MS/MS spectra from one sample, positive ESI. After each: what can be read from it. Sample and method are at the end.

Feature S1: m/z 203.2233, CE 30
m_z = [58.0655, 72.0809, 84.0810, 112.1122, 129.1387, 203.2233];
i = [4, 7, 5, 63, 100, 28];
Ion C10H27N4+, likely [M+H]+ of C10H26N4; structure open. Observed at 6.9 min.
Peaks: 58.0655 C3H8N+ (C7H19N3 lost); 72.0809 C4H10N+ (C6H17N3 lost); 84.0810 C5H10N+ (C5H17N3 lost); 129.1387 C7H17N2+ (C3H10N2 lost); 203.2233 C10H27N4+ (precursor)
Candidates for C10H26N4 [M+H]+, with the chance of each: Spermine, NCCCNCCCCNCCCN, p=0.30; none of these, p=0.70

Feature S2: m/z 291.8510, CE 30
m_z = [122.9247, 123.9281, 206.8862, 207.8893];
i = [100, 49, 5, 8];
Likely inorganic or metal-containing ion. Observed at 6.9 min.

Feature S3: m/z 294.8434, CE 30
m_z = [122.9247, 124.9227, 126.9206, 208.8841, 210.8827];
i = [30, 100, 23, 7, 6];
Likely inorganic or metal-containing ion. Observed at 6.9 min.

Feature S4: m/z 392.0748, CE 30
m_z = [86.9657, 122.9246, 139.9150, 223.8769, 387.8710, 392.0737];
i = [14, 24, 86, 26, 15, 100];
Likely inorganic or metal-containing ion. Observed at 6.9 min.

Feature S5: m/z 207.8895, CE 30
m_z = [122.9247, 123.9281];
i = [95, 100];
Likely inorganic or metal-containing ion. This scan alone may not settle the call. Observed at 7.0 min.

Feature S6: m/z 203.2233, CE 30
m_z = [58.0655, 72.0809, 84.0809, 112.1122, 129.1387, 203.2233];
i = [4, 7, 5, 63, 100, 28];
Ion C10H27N4+, likely [M+H]+ of C10H26N4; structure open. Observed at 7.0 min.
Peaks: 58.0655 C3H8N+ (C7H19N3 lost); 72.0809 C4H10N+ (C6H17N3 lost); 84.0809 C5H10N+ (C5H17N3 lost); 129.1387 C7H17N2+ (C3H10N2 lost); 203.2233 C10H27N4+ (precursor)
Candidates for C10H26N4 [M+H]+, with the chance of each: Spermine, NCCCNCCCCNCCCN, p=0.30; none of these, p=0.70

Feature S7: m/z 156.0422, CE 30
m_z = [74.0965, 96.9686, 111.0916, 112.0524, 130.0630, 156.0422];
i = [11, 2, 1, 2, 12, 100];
Losses from the precursor: CO2 to 112.0524, C3H9N to 96.9686. Observed at 7.0 min.

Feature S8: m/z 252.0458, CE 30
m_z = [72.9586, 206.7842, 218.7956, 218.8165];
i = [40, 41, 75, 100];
Likely inorganic or metal-containing ion. Observed at 7.0 min.

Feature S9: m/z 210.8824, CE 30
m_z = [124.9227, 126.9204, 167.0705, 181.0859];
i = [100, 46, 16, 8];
Likely inorganic or metal-containing ion. Observed at 7.0 min.

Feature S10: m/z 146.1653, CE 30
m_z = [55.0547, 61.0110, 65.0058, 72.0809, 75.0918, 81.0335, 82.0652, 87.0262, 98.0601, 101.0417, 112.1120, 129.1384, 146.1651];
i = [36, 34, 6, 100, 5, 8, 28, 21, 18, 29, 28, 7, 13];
[M+H]+ of C7H19N3; probably spermidine, NCCCCNCCCN or a near isomer. The spectrum may be mixed. Observed at 7.0 min.

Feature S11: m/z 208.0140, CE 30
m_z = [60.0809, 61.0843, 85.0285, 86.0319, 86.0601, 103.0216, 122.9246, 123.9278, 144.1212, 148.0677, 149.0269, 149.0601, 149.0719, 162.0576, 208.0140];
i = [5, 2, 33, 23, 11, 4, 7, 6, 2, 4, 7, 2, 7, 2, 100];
Unknown. Observed at 7.0 min.

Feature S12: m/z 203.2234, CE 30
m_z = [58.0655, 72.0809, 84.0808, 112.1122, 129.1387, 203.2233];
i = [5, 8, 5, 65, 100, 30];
Ion C10H27N4+, likely [M+H]+ of C10H26N4; structure open. Observed at 7.1 min.
Peaks: 58.0655 C3H8N+ (C7H19N3 lost); 72.0809 C4H10N+ (C6H17N3 lost); 84.0808 C5H10N+ (C5H17N3 lost); 129.1387 C7H17N2+ (C3H10N2 lost); 203.2233 C10H27N4+ (precursor)
Candidates for C10H26N4 [M+H]+, with the chance of each: Spermine, NCCCNCCCCNCCCN, p=0.30; none of these, p=0.70

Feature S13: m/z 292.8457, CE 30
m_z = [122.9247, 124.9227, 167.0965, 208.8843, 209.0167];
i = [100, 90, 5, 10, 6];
Likely inorganic or metal-containing ion. Observed at 7.1 min.

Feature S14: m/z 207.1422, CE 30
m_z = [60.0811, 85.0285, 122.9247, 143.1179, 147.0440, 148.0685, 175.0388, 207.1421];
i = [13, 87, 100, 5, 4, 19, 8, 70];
Unassigned. The spectrum may be mixed. Observed at 7.1 min.

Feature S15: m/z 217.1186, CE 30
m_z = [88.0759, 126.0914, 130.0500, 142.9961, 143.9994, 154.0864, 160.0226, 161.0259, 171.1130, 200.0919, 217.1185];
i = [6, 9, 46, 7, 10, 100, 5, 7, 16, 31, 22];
[M+H]+ of C9H16N2O4; a weak lead is butyrylglutamine, CCCC(=O)NC(CCC(N)=O)C(=O)O or something close to it. Observed at 7.1 min.
Peaks: 88.0759 C4H10NO+ (C5H7NO3 lost); 126.0914 C7H12NO+ (C2H5NO3 lost); 130.0500 C5H8NO3+ (C4H9NO lost); 154.0864 C8H12NO2+ (CH5NO2 lost); 171.1130 C8H15N2O2+ (CH2O2 lost); 200.0919 C9H14NO4+ (NH3 lost); 217.1185 C9H17N2O4+ (precursor)
Candidates for C9H16N2O4 [M+H]+, with the chance of each: CC(=O)C(C)NC(CCC(N)=O)C(=O)O (in silico), p=0.08; 5-amino-5-oxo-2-(1-oxobutan-2-ylamino)pentanoic acid, CCC(C=O)NC(CCC(N)=O)C(=O)O, p=0.07; 5-amino-2-morpholin-4-yl-5-oxopentanoic acid, NC(=O)CCC(C(=O)O)N1CCOCC1, p=0.04; butyrylglutamine, CCCC(=O)NC(CCC(N)=O)C(=O)O, p=0.04; none of these, p=0.77

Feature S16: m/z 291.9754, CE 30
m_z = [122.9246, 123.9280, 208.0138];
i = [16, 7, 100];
Likely inorganic or metal-containing ion. This scan alone may not settle the call. Observed at 7.1 min.

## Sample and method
Organism or sample type: Arabidopsis thaliana
MS platform: Thermo Q Exactive HF hybrid Orbitrap
Run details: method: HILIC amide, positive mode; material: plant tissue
Title: Arabidopsis Nit1 knockout metabolomics
Accession: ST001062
